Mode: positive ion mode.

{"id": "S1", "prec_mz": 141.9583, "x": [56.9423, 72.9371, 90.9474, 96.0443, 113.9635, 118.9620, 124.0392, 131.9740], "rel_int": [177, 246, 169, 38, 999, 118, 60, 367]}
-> Likely inorganic or metal-containing ion. (p = 0.80). Retention time: 0.6 min.

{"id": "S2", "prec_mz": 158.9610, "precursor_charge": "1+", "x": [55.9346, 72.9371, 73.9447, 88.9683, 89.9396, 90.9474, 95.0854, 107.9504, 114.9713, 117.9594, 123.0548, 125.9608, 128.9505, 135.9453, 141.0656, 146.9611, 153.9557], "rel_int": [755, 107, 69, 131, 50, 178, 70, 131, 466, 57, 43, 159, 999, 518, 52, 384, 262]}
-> Likely inorganic or metal-containing ion. (p = 0.80). Retention time: 0.7 min.

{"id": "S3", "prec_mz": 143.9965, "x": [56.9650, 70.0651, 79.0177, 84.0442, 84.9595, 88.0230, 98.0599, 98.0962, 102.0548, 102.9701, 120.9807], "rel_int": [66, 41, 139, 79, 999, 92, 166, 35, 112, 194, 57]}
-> Likely calcium adduct ion: CaC3H6NO3+. (p = 0.58). Retention time: 0.7 min.

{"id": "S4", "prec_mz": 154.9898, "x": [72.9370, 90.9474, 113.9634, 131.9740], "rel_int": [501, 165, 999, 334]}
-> Likely inorganic or metal-containing ion. (p = 0.80). Retention time: 0.7 min.

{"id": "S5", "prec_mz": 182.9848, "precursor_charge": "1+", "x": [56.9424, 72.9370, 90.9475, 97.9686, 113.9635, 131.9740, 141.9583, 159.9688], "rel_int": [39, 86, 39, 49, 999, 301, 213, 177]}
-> Likely inorganic or metal-containing ion. (p = 0.80). Retention time: 0.7 min.

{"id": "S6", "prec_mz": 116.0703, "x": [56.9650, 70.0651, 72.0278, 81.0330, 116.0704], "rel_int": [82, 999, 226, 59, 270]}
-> Neutral losses: CH2O2 to 70.0651. Assigned ions: 81.0330 C5H5O+, 70.0651 C4H8N+. Likely Proline, O=C(O)C1CCCN1 (C5H9NO2, [M+H]+). (p = 0.89). Retention time: 0.7 min.
Candidates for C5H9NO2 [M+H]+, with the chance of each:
  Proline, O=C(O)C1CCCN1: 0.89
  not listed: 0.11

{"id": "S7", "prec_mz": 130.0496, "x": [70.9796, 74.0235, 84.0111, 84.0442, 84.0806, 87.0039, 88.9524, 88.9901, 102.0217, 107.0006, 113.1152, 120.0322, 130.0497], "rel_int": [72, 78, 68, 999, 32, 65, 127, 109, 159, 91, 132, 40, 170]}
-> Neutral losses: CH2O2 to 84.0442. Peaks explained: 84.0442 C4H6NO+, 74.0235 C2H4NO2+. C5H8NO3+; most likely C5H7NO3 as [M+H]+. No structure assigned. (p = 0.73). Retention time: 0.7 min.
Candidates, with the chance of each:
  Pyroglutamic acid, O=C1CCC(C(=O)O)N1 as [M+H]+: 0.46
  glutamic acid, NC(CCC(=O)O)C(=O)O as [M+H-H2O]+: 0.10
  4-hydroxy-2,3-dihydro-1H-pyrrole-2-carboxylic acid, O=C(O)C1CC(O)=CN1 as [M+H]+: 0.06
  not listed: 0.38

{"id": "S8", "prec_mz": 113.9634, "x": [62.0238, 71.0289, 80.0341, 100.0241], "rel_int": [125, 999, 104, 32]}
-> Likely iron adduct ion: FeC2H4NO+. A better scan would help confirm this. (p = 0.95). Retention time: 0.7 min.

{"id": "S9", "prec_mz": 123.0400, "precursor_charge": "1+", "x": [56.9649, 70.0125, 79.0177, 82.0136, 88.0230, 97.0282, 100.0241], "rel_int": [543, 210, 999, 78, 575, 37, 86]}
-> Likely magnesium adduct ion: MgC4H7N2O+. (p = 0.75). Retention time: 0.8 min.

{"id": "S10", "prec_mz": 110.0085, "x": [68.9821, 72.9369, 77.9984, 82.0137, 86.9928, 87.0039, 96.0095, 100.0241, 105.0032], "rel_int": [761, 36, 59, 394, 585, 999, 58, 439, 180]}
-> Likely magnesium adduct ion: MgC3H4NO2+. (p = 0.96). Retention time: 0.8 min.

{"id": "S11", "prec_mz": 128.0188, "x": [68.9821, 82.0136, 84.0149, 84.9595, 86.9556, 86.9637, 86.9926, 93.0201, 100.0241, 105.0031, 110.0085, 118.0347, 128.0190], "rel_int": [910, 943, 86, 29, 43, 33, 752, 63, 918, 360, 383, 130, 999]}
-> Likely magnesium adduct ion: MgC3H6NO3+. (p = 0.69). Retention time: 0.8 min.

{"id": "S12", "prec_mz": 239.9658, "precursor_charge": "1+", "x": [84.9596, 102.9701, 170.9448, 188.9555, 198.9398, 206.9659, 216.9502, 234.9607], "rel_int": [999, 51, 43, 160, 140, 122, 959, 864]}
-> Likely inorganic or metal-containing ion. (p = 0.80). Retention time: 0.8 min.

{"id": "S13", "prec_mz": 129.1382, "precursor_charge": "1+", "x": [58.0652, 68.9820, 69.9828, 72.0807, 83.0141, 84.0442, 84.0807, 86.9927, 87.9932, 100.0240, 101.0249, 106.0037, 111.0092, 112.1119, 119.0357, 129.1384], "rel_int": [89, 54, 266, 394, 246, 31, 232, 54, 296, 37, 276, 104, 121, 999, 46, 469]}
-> Neutral losses: NH3 to 112.1119, C2H7N to 84.0807. Assigned ions: 112.1119 C7H14N+, 84.0807 C5H10N+, 72.0807 C4H10N+. C7H17N2+; most likely C7H16N2 as [M+H]+. No structure assigned. Likely class: Organonitrogen compounds. (p = 0.86). Retention time: 0.8 min.
Candidates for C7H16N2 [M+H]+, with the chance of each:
  3-pyrrolidin-1-ylpropan-1-amine, NCCCN1CCCC1: 0.19
  1,5-diazonane, C1CCNCCCNC1: 0.03
  not listed: 0.78

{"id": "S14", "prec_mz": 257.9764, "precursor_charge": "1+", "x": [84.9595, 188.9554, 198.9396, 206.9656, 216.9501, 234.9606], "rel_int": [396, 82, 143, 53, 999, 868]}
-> Likely inorganic or metal-containing ion. (p = 0.80). Retention time: 0.8 min.

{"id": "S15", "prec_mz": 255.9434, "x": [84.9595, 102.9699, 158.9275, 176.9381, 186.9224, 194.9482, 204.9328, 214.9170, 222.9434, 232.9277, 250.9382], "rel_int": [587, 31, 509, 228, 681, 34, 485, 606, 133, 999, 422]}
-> Likely inorganic or metal-containing ion. (p = 0.80). Retention time: 0.8 min.

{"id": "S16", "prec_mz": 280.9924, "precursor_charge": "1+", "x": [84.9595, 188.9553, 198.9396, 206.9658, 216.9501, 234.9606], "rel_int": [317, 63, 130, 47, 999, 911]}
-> Likely inorganic or metal-containing ion. (p = 0.80). Retention time: 0.8 min.

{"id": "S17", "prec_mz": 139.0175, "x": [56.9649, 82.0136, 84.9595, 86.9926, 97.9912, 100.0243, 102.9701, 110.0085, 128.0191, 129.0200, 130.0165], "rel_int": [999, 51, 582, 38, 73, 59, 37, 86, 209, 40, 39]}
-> Likely inorganic or metal-containing ion. (p = 0.80). Retention time: 0.8 min.

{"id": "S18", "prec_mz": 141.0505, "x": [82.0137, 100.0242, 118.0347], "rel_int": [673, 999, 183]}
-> Likely magnesium adduct ion: MgC4H9N2O2+. (p = 0.66). Retention time: 0.8 min.

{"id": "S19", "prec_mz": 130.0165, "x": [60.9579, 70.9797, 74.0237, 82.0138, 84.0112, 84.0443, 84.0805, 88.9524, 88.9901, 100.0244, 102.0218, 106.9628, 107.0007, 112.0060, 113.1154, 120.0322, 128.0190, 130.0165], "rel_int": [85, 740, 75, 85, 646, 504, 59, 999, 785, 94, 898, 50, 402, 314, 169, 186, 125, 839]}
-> Neutral losses: H2O to 112.0060, CO to 102.0218, CH2O2 to 84.0112. Formula: undetermined. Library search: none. Retention time: 0.8 min.

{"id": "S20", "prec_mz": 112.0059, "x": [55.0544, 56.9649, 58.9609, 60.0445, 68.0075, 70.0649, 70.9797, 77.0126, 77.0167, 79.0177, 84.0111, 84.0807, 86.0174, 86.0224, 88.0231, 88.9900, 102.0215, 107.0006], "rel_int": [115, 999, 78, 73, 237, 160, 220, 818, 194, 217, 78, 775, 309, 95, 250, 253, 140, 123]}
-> Formula: undetermined. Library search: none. Retention time: 0.8 min.

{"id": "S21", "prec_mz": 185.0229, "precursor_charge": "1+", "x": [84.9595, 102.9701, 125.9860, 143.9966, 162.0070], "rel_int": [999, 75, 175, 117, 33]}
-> Likely calcium adduct ion: CaC5H9N2O3+. (p = 0.93). Retention time: 0.8 min.

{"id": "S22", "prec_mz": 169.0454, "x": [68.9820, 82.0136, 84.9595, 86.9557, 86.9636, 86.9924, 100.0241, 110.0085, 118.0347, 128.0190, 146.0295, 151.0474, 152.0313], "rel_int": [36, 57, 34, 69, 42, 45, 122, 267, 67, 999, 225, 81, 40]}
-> Likely magnesium adduct ion: MgC5H9N2O3+. (p = 0.85). Retention time: 0.8 min.

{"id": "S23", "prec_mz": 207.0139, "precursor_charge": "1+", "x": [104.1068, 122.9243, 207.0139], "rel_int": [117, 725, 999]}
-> The ion is C5H9KN2NaO3+. This ion alone may not settle the call. Retention time: 0.9 min.

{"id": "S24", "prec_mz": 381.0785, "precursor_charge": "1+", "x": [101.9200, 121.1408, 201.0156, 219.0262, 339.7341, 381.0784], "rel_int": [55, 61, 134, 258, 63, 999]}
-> Neutral losses: C6H10O5 to 219.0262, C6H12O6 to 201.0156. Fragment formulas: 219.0262 C9H8NaO5+, 201.0156 C9H6NaO4+. Tentative composition C15H18NaO10+. (p = 0.88). Retention time: 0.9 min.

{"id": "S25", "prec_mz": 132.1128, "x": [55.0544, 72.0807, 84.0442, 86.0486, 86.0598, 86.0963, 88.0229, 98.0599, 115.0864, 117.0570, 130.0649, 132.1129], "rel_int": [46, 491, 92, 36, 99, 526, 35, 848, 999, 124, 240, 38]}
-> Neutral losses: NH3 to 115.0864. Fragment formulas: 115.0864 C5H11N2O+, 86.0598 C4H8NO+, 72.0807 C4H10N+, 55.0544 C4H7+. Tentatively N-carbamoylputrescine, NCCCCNC(N)=O (C5H13N3O, [M+H]+). Retention time: 0.9 min.

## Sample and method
Organism: Nicotiana benthamiana
Instrument: Q Exactive
Preparation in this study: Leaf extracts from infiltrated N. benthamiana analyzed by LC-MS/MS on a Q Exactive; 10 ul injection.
Material: leaf
Treatment: no labeled substrate
Genotype: expressing PmCHS
Project: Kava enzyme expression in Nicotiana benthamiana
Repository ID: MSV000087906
